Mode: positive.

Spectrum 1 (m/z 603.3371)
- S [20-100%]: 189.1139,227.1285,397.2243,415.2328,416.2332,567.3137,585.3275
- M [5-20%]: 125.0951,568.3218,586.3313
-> Fragment formulas: 585.3275 C30H49O11+, 415.2328 C21H35O8+, 227.1285 C12H19O4+. Ion formula probably C30H51O12+. Observed at 5.1 min.

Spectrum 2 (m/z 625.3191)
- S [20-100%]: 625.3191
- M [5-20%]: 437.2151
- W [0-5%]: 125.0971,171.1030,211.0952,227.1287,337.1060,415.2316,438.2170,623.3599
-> Ion formula probably C30H50NaO12+. This scan alone may not settle the call. Observed at 5.1 min.

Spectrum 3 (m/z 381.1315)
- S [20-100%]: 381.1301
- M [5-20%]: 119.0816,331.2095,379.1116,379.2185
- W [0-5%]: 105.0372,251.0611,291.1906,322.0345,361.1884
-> Ion formula probably C20H22NaO6+. This scan alone may not settle the call. Observed at 5.1 min.

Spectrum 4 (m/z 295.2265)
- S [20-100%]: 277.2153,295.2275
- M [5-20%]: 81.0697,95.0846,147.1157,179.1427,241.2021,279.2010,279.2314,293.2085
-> Peaks explained: 277.2153 C18H29O2+, 179.1427 C12H19O+, 147.1157 C11H15+, 95.0846 C7H11+, 81.0697 C6H9+. Ion formula C18H31O3+; adduct and structure open. Observed at 5.1 min.

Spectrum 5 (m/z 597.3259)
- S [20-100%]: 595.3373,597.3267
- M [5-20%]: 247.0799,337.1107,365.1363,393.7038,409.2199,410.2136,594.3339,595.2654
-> Ion formula C29H50NaO11+; adduct and structure open. This scan alone may not settle the call. Observed at 5.0 min.

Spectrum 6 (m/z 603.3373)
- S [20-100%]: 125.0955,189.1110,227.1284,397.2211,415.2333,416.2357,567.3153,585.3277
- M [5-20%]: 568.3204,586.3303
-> Ion formula probably C30H51O12+. Observed at 5.1 min.

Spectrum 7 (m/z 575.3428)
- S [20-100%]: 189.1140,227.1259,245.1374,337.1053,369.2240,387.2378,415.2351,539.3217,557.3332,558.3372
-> Main product ions: 557.3332 C29H49O10+, 539.3217 C29H47O9+, 387.2378 C20H35O7+. Ion formula probably C29H51O11+. Observed at 5.0 min.

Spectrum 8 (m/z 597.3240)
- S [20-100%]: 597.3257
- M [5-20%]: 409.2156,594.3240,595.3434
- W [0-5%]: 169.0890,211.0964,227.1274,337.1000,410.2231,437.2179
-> Ion formula C29H50NaO11+; adduct and structure open. This scan alone may not settle the call. Observed at 5.0 min.

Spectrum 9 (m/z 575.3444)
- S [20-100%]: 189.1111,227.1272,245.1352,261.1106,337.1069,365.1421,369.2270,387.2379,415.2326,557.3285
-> Main product ions: 387.2379 C20H35O7+, 227.1272 C12H19O4+, 189.1111 C9H17O4+. C29H51O11+; most likely C29H50O11 as [M+H]+. No structure assigned. Observed at 5.0 min.

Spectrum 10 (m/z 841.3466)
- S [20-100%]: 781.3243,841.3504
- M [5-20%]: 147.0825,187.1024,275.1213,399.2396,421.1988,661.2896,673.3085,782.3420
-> Neutral losses: C2H4O2 to 781.3243. Observed at 5.0 min.

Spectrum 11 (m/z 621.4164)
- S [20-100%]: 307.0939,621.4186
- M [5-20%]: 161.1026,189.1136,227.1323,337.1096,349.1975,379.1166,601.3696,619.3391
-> Ion formula probably C30H62NaO11+. Another ion of the same compound would help confirm this. Observed at 4.9 min.

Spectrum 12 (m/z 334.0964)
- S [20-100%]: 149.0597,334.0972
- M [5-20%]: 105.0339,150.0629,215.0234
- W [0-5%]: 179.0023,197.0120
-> Unassigned. Observed at 5.3 min.

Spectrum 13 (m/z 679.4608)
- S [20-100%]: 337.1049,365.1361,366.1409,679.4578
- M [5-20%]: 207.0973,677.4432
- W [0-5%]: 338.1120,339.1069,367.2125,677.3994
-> Ion formula probably C33H68NaO12+. Another ion of the same compound would help confirm this. Observed at 5.2 min.

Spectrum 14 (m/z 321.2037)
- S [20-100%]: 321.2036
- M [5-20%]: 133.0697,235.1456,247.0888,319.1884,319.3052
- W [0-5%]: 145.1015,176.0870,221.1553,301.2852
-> Ion formula probably C17H30NaO4+. Another ion of the same compound would help confirm this. Observed at 5.1 min.

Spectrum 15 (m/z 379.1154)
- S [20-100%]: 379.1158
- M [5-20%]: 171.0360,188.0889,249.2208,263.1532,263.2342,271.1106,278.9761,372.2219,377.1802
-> Ion formula probably C20H20NaO6+. This scan alone may not settle the call. Observed at 5.0 min.

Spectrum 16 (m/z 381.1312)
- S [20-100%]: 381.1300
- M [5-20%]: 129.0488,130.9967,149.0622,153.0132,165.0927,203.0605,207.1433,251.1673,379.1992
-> Ion formula probably C20H22NaO6+. Observed at 5.1 min.

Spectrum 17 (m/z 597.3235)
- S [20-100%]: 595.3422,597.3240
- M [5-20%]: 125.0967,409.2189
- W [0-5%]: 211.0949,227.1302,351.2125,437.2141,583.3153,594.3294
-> Ion formula C29H50NaO11+; adduct and structure open. This scan alone may not settle the call. Observed at 5.0 min.

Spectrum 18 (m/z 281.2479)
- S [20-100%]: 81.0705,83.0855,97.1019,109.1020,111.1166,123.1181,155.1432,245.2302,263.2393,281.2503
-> Small ions: 155.1432 C10H19O+, 111.1166 C8H15+, 97.1019 C7H13+, 83.0855 C6H11+, 81.0705 C6H9+. Observed at 5.3 min.

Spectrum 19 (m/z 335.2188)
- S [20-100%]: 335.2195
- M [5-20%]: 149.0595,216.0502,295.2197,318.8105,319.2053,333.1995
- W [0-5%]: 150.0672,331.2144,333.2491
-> Ion formula probably C18H32NaO4+. Observed at 5.1 min.

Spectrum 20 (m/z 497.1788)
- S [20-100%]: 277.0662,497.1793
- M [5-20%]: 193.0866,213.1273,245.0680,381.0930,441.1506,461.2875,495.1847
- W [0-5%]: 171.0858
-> Ion formula probably C25H30NaO9+. This scan alone may not settle the call. Observed at 5.0 min.

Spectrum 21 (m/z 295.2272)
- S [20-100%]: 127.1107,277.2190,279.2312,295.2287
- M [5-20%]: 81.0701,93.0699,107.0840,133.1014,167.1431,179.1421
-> Small ions: 167.1431 C11H19O+, 133.1014 C10H13+, 93.0699 C7H9+, 81.0701 C6H9+. Observed at 5.2 min.

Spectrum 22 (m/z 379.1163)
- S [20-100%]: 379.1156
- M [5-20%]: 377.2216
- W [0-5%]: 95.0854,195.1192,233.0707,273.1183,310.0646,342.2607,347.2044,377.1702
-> Ion formula probably C20H20NaO6+. This scan alone may not settle the call. Observed at 4.9 min.

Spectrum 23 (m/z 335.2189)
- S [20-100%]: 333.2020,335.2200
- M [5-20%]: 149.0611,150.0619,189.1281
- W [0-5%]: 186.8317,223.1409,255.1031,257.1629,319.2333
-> Unassigned. Observed at 5.2 min.

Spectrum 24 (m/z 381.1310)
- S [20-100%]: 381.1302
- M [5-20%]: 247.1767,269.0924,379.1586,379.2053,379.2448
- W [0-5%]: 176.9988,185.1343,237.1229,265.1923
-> Ion formula probably C20H22NaO6+. This scan alone may not settle the call. Observed at 5.1 min.

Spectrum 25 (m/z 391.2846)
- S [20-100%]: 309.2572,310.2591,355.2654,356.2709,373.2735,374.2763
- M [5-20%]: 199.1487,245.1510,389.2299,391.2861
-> Ion formula C24H39O4+; adduct and structure open. This scan alone may not settle the call. Observed at 4.9 min.

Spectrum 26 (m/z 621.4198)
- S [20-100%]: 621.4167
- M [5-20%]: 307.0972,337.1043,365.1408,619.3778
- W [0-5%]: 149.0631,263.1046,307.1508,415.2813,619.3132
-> Ion formula C30H62NaO11+; adduct and structure open. Another ion of the same compound would help confirm this. Observed at 4.9 min.

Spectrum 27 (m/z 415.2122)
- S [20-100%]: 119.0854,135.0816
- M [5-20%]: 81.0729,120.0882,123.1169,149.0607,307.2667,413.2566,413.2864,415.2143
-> Fragments: 123.1169 C9H15+, 119.0854 C9H11+. C24H31O6+; most likely C24H30O6 as [M+H]+. No structure assigned. Observed at 5.1 min.
Structure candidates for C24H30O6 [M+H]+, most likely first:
  Austinoneol, C=C1C2(C)CC3=C(C)C4(C=CC(=O)OC4(C)C)CCC3(C)C1(C(=O)OC)C(=O)C2O (0.14)
  not listed (0.86)

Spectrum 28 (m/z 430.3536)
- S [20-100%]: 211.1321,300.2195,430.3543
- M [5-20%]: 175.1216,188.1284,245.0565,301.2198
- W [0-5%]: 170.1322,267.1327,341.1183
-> No confident match or formula. Observed at 5.2 min.

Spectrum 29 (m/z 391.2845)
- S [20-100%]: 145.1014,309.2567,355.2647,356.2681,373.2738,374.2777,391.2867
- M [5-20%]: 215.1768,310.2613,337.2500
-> Assigned ions: 373.2738 C24H37O3+, 355.2647 C24H35O2+. [M+H]+ of C24H38O4; best candidate, uncertain: 12-Ketolithocholic acid, CC(CCC(=O)O)C1CCC2C3CCC4CC(O)CCC4(C)C3CC(=O)C12C. Likely class: Steroids and steroid derivatives. Observed at 4.9 min.
Structure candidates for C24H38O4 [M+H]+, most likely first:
  12-Ketolithocholic acid, CC(CCC(=O)O)C1CCC2C3CCC4CC(O)CCC4(C)C3CC(=O)C12C (0.60)
  CC(CCC(=O)O)C1CCC2C3CCC4CCCCC4(C)C3C(=O)C(O)C12C (0.07)
  3beta-Hydroxy-11-oxo-5beta-cholan-24-oic Acid, CC(CCC(=O)O)C1CCC2C3CCC4CC(O)CCC4(C)C3C(=O)CC12C (0.04)
  3a,7k-chenodeoxy-cholic-acid, CC(CCC(=O)O)C1CCC2C3C(=O)CC4CC(O)CCC4(C)C3CCC12C (0.04)
  7beta-Hydroxy-12-oxo-5beta-cholan-24-oic Acid, CC(CCC(=O)O)C1CCC2C3C(O)CC4CCCCC4(C)C3CC(=O)C12C (0.04)
  not listed (0.21)

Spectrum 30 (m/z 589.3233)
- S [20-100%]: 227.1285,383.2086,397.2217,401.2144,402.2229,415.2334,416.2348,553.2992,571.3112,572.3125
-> Fragments: 571.3112 C29H47O11+, 553.2992 C29H45O10+, 415.2334 C21H35O8+, 401.2144 C20H33O8+, 397.2217 C21H33O7+, 227.1285 C12H19O4+. Ion formula probably C29H49O12+. Observed at 4.9 min.

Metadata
Organism: Homo sapiens
Instrument: maXis
Run details: material: feces
Data set: Danone fermentation study
Keywords: fecal, fermentation, fermented foods
